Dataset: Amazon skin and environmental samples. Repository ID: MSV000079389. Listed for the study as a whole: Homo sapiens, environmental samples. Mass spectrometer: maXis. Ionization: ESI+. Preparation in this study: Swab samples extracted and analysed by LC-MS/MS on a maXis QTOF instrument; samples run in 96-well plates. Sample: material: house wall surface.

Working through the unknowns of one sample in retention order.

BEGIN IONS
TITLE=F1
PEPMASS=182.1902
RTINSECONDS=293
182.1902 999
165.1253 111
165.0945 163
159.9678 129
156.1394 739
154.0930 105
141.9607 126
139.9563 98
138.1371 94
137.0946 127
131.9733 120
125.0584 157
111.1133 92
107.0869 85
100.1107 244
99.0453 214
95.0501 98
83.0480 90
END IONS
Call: Best ion formula, uncertain: C12H24N+. Much of the strong signal is not assigned to this ion.

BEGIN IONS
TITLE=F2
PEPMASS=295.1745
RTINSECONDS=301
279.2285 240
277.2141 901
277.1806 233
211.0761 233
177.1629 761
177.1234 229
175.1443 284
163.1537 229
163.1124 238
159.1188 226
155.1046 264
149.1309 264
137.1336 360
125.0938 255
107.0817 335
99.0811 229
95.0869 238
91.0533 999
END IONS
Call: Best ion formula, uncertain: C17H27O2S+. This ion alone may not settle the call. Much of the strong signal is not assigned to this ion.

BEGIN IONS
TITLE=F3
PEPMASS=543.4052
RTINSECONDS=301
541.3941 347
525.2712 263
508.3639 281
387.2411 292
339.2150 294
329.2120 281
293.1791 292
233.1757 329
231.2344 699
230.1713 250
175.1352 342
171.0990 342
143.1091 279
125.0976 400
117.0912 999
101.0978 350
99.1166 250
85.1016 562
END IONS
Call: Best ion formula, uncertain: C34H55O5+. Much of the strong signal is not assigned to this ion.

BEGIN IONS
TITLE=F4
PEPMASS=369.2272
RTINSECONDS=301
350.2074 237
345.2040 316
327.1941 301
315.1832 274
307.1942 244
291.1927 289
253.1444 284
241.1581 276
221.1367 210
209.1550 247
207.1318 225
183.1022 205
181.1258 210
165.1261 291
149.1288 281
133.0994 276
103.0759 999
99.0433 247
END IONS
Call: Likely formula C20H32O6 ([M+H]+, ion C20H33O6+).

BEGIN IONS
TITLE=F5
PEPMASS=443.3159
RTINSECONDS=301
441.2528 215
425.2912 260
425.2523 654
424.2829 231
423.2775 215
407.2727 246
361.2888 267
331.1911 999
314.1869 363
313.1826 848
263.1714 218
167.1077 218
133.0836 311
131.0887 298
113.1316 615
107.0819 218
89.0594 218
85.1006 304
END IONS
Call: Best ion formula, uncertain: C28H43O4+. Much of the strong signal is not assigned to this ion.

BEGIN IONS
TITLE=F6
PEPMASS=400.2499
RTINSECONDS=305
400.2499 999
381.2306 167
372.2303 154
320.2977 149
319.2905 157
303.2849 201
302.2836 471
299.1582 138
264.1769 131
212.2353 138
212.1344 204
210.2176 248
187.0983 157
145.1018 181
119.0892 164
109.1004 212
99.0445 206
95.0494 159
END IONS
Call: Small ions: 145.1018 C11H13+, 109.1004 C8H13+, 99.0445 C5H7O2+, 95.0494 C6H7O+. Formula: undetermined. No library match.

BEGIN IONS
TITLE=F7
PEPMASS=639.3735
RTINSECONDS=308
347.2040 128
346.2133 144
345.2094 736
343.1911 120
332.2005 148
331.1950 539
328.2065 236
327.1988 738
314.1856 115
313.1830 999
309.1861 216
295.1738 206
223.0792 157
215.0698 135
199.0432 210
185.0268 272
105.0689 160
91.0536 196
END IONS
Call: Small ions: 91.0536 C7H7+. Formula: undetermined. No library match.

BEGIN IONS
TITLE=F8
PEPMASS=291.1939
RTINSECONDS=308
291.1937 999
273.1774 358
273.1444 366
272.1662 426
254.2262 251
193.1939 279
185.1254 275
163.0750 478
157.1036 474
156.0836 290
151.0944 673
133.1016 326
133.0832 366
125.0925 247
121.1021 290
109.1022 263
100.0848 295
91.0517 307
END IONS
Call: Best ion formula, uncertain: C18H27O3+. This scan alone may not settle the call. Much of the strong signal is not assigned to this ion.

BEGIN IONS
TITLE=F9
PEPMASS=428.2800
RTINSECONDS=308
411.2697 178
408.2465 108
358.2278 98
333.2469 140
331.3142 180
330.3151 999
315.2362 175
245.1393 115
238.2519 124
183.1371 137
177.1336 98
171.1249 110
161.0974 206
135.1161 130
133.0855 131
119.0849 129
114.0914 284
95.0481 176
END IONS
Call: Small ions: 135.1161 C10H15+, 119.0849 C9H11+. Formula: undetermined. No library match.

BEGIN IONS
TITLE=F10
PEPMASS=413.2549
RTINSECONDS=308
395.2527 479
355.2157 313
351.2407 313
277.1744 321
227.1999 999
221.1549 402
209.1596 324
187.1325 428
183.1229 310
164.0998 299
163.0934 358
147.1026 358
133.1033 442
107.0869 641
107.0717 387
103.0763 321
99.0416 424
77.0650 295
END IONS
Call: Small ions: 147.1026 C7H15O3+, 103.0763 C5H11O2+. Formula: undetermined. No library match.

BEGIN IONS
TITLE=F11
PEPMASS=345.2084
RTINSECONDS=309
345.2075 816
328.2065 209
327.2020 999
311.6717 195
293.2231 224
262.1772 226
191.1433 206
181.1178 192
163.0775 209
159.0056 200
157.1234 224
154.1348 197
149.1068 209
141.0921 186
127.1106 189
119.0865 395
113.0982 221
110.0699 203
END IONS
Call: Small ions: 149.1068 C9H13N2+, 119.0865 C9H11+. Formula: undetermined. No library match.

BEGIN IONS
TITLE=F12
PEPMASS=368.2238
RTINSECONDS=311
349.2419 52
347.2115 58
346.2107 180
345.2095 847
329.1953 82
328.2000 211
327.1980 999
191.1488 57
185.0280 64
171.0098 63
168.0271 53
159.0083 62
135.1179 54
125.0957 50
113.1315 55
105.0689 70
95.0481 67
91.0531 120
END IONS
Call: Small ions: 135.1179 C10H15+, 113.1315 C8H17+. Formula: undetermined. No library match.

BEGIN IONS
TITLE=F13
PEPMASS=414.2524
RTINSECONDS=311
412.2764 77
397.2633 63
395.2396 65
355.2154 419 C16H35O6S+ (C2H5NO lost)
319.2860 192 C18H39O4+ (HNO3S lost)
276.2603 186
275.2579 599 C16H35O3+
245.1444 140
187.0275 396 C4H11O6S+
184.1230 84
183.0966 74
163.0986 78
151.0992 111 C9H13NO+•
147.0993 97
109.0735 67
107.0698 999 C4H11O3+
103.0719 69
89.0588 76 C4H9O2+
END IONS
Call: Likely formula C18H36O7S ([M+NH4]+, ion C18H40NO7S+). Estimated probability 0.81.
Chance of each structure for C18H36O7S [M+NH4]+: CCCCCCCCCCCCOCCOCCOS(=O)(=O)OC(C)=O (in silico) 0.16 | something else 0.84

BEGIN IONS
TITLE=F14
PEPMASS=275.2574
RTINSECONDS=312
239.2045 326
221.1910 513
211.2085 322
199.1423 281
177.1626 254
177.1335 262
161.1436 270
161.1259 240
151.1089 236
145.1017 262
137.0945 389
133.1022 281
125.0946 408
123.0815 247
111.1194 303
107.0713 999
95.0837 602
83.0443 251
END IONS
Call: Small ions: 107.0713 C4H11O3+. Formula: undetermined. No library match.

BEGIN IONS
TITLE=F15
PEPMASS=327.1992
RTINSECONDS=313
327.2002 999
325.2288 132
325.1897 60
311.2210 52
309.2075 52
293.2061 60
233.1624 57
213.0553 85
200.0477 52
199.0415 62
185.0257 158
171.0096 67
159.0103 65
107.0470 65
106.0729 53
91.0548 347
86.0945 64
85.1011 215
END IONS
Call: Small ions: 91.0548 C7H7+, 85.1011 C6H13+. Formula: undetermined. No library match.
